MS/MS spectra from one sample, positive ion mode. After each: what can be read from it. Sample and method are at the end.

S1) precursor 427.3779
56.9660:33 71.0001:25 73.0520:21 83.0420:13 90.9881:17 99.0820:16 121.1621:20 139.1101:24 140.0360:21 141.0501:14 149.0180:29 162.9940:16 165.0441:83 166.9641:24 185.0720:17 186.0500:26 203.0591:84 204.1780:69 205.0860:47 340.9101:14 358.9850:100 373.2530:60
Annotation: Ion formula C26H51O4+; adduct and structure open. A better scan would help confirm this. Much of the strong signal is not assigned to this ion. It comes off at 1287 s.

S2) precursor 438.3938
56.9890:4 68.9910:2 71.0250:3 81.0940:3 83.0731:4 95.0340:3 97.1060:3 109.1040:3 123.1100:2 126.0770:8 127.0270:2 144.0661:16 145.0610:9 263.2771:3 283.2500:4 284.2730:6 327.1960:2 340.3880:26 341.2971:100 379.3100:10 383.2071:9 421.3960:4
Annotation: Tentative composition C27H52NO3+. A better scan would help confirm this. Much of the strong signal is not assigned to this ion. It comes off at 1287 s.

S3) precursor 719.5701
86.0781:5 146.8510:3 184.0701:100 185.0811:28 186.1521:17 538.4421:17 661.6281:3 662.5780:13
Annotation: Tentative composition C39H80N2O7P+. It comes off at 1285 s.

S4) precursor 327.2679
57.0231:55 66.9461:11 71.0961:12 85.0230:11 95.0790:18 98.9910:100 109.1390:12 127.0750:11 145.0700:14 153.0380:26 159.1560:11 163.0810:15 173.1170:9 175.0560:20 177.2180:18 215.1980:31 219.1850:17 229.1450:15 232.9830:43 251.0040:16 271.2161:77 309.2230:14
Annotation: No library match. Formula: undetermined. It comes off at 1280 s.

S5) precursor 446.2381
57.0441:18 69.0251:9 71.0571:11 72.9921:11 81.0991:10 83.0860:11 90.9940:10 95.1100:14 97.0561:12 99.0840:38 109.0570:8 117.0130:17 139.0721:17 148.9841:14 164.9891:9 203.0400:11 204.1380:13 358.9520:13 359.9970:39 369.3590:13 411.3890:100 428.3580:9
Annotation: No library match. Formula: undetermined. It comes off at 1280 s.

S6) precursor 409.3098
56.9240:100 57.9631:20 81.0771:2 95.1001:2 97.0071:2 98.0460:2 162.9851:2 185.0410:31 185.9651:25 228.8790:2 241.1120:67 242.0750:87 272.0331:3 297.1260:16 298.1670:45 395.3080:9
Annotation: Ion formula C28H41O2+; adduct and structure open. A better scan would help confirm this. Much of the strong signal is not assigned to this ion. It comes off at 1280 s.

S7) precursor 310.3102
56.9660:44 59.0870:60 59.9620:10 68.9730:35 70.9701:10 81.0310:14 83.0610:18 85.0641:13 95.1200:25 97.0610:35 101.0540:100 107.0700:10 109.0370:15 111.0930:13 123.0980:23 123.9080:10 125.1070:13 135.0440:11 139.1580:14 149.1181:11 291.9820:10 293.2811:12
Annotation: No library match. Formula: undetermined. It comes off at 1284 s.

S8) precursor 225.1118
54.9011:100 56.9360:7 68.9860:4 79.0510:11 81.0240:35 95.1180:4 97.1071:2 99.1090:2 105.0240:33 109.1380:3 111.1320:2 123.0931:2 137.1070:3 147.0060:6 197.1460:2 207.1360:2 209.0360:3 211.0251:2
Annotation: Ion formula C12H17O4+; adduct and structure open. A better scan would help confirm this. It comes off at 1280 s.

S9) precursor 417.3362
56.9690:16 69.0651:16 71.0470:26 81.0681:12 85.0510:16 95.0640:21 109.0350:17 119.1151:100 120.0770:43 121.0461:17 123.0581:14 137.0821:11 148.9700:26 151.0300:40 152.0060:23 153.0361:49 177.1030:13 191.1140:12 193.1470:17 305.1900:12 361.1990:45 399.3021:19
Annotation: Tentative composition C27H45O3+. It comes off at 1284 s.

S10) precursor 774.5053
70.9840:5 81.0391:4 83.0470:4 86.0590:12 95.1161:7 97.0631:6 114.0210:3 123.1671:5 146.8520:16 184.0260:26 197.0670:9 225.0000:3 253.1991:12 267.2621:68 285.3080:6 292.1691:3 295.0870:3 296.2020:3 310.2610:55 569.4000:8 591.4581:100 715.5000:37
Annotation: Tentative composition C42H74NNaO8P+. Another ion of the same compound would help confirm this. It comes off at 1278 s.

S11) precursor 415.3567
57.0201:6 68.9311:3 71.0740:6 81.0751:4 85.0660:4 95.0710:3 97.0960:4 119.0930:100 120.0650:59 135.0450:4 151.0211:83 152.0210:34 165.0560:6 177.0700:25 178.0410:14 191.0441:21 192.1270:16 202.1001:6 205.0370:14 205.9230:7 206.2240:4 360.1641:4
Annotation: Ion formula C28H47O2+; adduct and structure open. A better scan would help confirm this. Much of the strong signal is not assigned to this ion. It comes off at 1280 s.

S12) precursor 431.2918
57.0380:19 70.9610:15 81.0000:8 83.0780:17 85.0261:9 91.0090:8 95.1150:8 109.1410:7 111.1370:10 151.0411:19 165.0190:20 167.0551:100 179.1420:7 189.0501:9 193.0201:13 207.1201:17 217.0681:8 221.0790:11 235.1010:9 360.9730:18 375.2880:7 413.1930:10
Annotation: Tentative composition C28H40NaO2+. Another ion of the same compound would help confirm this. Much of the strong signal is not assigned to this ion. It comes off at 1282 s.

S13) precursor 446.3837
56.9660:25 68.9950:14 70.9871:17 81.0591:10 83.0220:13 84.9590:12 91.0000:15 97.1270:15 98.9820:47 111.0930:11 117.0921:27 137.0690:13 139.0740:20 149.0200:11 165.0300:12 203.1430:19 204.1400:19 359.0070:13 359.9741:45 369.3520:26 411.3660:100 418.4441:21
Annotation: Ion formula C25H52NO5+; adduct and structure open. A better scan would help confirm this. Much of the strong signal is not assigned to this ion. It comes off at 1278 s.

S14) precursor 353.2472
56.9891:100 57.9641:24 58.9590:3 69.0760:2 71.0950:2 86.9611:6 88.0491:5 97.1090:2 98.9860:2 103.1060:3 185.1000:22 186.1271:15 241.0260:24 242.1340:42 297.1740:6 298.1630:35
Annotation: Ion formula C24H33O2+; adduct and structure open. A better scan would help confirm this. Much of the strong signal is not assigned to this ion. It comes off at 1280 s.

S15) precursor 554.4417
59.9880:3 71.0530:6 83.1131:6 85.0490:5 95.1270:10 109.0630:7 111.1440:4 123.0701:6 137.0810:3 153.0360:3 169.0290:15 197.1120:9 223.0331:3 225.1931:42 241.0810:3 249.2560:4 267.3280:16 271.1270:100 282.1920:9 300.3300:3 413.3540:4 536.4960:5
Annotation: Ion formula C32H60NO6+; adduct and structure open. A better scan would help confirm this. Much of the strong signal is not assigned to this ion. It comes off at 1285 s.

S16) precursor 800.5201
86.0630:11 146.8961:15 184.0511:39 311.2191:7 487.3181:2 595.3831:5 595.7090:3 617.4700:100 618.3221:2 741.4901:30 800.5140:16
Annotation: Likely the lipid PC 36:6 (C44H76NO8P, [M+Na]+). Another ion of the same compound would help confirm this. (p = 0.89). It comes off at 1287 s.
Assigned peaks: 800.5140 precursor; 311.2191 C16H32NaO4+

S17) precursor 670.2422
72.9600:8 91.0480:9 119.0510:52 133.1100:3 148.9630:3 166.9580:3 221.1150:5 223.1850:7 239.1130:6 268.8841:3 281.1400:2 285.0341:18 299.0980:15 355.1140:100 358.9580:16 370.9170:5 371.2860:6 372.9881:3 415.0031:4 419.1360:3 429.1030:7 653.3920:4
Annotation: Reads as siloxane background ion. A better scan would help confirm this. (p = 0.93). It comes off at 1285 s.

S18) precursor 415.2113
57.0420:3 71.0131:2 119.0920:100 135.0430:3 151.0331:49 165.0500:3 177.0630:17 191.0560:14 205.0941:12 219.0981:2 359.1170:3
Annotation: Tentative composition C24H31O6+. A better scan would help confirm this. It comes off at 1287 s.

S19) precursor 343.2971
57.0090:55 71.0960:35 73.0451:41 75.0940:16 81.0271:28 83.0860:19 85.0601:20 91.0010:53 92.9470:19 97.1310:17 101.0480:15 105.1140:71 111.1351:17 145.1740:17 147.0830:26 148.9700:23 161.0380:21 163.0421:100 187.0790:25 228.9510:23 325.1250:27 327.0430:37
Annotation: Tentative composition C22H40NaO+. Another ion of the same compound would help confirm this. It comes off at 1286 s.

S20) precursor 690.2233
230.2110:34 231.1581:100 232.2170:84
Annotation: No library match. Ranked ion formulas (unconfirmed): C29H40NO18+ (score 0.77, explains 84%). If right, neutral C29H36O18, [M+NH4]+. Assuming C29H40NO18+: peaks explained: 231.1581 C12H23O4+, 230.2110 C13H28NO2+. It comes off at 1287 s.

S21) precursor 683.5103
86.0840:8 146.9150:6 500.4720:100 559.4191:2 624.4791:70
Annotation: Likely the lipid SM 31:1;O2 (C36H73N2O6P, [M+Na]+). Another ion of the same compound would help confirm this. (p = 0.90). It comes off at 1285 s.

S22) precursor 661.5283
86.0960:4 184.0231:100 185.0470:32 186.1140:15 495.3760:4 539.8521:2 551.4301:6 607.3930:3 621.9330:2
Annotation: Ion formula C36H74N2O6P+; adduct and structure open. A better scan would help confirm this. It comes off at 1285 s.

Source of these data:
Species: Homo sapiens
MS platform: Orbitrap Eclipse
Material: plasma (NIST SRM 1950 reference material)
Method: MS/MS in quadrupole linear ion trap
Study: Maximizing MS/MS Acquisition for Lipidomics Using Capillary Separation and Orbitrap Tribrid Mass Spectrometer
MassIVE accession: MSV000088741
